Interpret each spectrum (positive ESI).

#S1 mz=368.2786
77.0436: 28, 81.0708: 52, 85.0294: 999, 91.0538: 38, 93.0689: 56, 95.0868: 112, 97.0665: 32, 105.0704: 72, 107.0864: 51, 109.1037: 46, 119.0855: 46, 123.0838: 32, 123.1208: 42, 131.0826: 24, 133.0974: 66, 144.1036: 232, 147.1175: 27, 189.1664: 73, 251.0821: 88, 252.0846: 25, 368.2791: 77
Composition C21H38NO4+; not identified further. A better scan would help confirm this. Retention 6.2 min.

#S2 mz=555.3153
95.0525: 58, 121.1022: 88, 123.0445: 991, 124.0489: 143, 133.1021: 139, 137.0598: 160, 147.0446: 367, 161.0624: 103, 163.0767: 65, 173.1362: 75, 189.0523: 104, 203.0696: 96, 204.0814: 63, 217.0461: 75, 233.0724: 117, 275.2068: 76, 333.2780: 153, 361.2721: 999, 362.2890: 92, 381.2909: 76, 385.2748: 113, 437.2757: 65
Tentative composition C29H47O10+. Retention 6.3 min.
Peaks:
123.0445 C7H7O2+
137.0598 C8H9O2+
147.0446 C9H7O2+
203.0696 C12H11O3+
333.2780 C22H37O2+
361.2721 C23H37O3+
385.2748 C25H37O3+
437.2757 C21H41O9+

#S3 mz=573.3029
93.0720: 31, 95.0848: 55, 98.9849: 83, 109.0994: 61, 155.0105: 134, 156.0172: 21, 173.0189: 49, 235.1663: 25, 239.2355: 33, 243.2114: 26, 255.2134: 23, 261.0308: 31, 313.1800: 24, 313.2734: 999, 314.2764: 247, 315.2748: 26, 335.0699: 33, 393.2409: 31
Probably LPI 16:0, C25H49O12P, as [M+H]+. Retention 6.2 min.
Peaks:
95.0848 C7H11+
98.9849 H4O4P+
155.0105 C3H8O5P+
313.2734 C19H37O3+

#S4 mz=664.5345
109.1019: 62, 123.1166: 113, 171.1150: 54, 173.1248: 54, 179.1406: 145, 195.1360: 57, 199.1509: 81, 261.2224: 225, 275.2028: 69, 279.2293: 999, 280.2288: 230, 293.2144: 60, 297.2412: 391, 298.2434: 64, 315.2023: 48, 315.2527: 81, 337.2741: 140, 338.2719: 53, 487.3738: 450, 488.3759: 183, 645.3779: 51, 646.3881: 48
Tentative composition C36H74NO9+. Another ion of the same compound would help confirm this. Retention 6.2 min.

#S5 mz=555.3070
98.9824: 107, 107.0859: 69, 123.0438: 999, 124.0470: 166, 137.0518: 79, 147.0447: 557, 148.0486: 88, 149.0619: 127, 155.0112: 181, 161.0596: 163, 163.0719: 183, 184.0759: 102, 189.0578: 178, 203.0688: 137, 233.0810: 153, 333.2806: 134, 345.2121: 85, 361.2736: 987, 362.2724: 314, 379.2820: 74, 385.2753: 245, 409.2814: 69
Fragments with one fitting formula: 123.0438 C7H7O2+, 107.0859 C8H11+. Retention 6.3 min.

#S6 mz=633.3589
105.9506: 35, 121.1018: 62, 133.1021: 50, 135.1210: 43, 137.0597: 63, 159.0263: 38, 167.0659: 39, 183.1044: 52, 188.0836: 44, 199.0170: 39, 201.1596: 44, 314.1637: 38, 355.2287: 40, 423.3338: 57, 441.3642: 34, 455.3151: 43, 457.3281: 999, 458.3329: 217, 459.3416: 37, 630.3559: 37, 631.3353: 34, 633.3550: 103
C33H54NaO10+; most likely C33H54O10 as [M+Na]+. No structure assigned. Retention 6.3 min.
Peaks:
121.1018 C9H13+
137.0597 C8H9O2+
455.3151 C29H43O4+
457.3281 C27H46NaO4+
633.3550 C33H54NaO10+ (precursor)

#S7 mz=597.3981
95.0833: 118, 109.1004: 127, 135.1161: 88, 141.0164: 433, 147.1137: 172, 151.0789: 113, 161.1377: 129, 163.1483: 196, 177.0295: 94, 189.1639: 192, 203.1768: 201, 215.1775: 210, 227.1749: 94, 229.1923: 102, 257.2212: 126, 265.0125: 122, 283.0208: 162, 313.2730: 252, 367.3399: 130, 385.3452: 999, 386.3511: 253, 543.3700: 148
Composition C33H57O9+; not identified further. Retention 6.2 min.

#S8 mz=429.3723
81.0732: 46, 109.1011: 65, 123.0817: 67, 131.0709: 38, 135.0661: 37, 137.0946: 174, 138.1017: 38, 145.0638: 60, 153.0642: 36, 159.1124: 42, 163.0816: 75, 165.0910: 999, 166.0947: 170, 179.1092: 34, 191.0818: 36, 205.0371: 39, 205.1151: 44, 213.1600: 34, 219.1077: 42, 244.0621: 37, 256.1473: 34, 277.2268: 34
Composition C29H49O2+; not identified further. A better scan would help confirm this. Retention 6.2 min.
Peaks:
109.1011 C8H13+
145.0638 C10H9O+
165.0910 C10H13O2+

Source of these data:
Species: Mus musculus
Instrument: maXis
Preparation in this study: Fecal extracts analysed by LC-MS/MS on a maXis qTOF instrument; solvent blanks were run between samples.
Sample: time: week 2, t=0; material: feces; treatment: antibiotics (ampicillin, vancomycin, neomycin, metronidazole) and bile acid gavage; method: maXis qTOF, LC-MS/MS
Project: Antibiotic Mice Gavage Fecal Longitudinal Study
